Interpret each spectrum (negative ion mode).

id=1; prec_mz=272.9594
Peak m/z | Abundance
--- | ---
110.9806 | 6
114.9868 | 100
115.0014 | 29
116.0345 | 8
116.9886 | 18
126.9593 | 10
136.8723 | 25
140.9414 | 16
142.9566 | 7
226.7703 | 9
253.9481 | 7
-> Likely inorganic or metal-containing ion. Estimated probability 0.65.

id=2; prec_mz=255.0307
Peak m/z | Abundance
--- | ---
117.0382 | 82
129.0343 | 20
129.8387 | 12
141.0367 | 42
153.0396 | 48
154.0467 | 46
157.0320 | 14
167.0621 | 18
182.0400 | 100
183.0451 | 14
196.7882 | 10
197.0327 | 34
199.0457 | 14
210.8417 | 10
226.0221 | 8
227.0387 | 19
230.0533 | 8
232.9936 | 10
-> C14H7O5-; most likely C14H8O5 as [M-H]-. No structure assigned. Some main peaks are unassigned, so the spectrum may be mixed.

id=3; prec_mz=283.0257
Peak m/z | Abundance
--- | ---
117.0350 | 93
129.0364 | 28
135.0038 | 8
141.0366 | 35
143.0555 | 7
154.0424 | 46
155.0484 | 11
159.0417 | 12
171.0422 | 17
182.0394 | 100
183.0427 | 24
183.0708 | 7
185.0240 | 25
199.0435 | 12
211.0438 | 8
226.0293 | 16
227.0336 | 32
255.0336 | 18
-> Best ion formula, uncertain: C15H7O6-. This spectrum alone may not be enough to confirm it. Some main peaks are unassigned, so the spectrum may be mixed.

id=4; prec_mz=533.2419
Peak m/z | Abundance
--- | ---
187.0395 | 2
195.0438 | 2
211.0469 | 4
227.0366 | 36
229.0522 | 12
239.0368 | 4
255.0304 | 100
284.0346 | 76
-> Best ion formula, uncertain: C29H33N4O6-. Estimated probability 0.53.

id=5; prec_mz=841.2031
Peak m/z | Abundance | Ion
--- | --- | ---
255.0317 | 3 | 
271.0602 | 2 | 
283.0262 | 33 | 
298.0490 | 100 | C16H10O6-•
300.0294 | 8 | 
635.1635 | 8 | C29H31O16-
-> C36H41O23-; most likely C36H42O23 as [M-H]-. No structure assigned. Class: Flavonoids. Estimated probability 0.87.
Ranked candidates for C36H42O23 [M-H]-: 7% COc1cc(O)c2c(=O)c(OC3OC(COC(=O)CC(=O)O)C(O)C(O)C3OC3OCC(O)(CO)C3O)c(-c3ccc(OC4OC(CO)C(O)C(O)C4O)cc3)oc2c1 (in silico); 5% COc1cc(O)c2c(=O)c(OC3OC(CO)C(O)C(O)C3OC3OCC(O)(CO)C3O)c(-c3ccc(OC4OC(COC(=O)CC(=O)O)C(O)C(O)C4O)cc3)oc2c1 (in silico); 88% something else

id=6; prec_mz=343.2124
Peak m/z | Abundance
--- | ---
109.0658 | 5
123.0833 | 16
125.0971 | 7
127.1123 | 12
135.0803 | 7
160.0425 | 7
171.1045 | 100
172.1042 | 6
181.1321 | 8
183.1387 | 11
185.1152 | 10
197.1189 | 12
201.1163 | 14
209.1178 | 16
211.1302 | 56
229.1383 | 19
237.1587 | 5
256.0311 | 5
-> The ion is C18H31O6-. Some main peaks are unassigned, so the spectrum may be mixed.

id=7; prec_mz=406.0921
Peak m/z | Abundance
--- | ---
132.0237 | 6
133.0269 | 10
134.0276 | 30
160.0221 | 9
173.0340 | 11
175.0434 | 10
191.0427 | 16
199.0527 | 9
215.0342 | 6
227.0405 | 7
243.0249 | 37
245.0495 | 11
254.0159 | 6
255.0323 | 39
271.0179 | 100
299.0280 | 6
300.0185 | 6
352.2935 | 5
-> Formula candidates: C14H20N3O9S- 0.15. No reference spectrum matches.

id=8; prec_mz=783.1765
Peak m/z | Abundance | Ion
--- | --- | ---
243.0311 | 2 | 
255.0326 | 7 | 
271.0254 | 20 | 
299.0226 | 8 | 
300.0275 | 100 | C15H8O7-•
314.0452 | 15 | C16H10O7-•
637.1495 | 2 | 
-> Best ion formula, uncertain: C37H35O19-. Estimated probability 0.69.
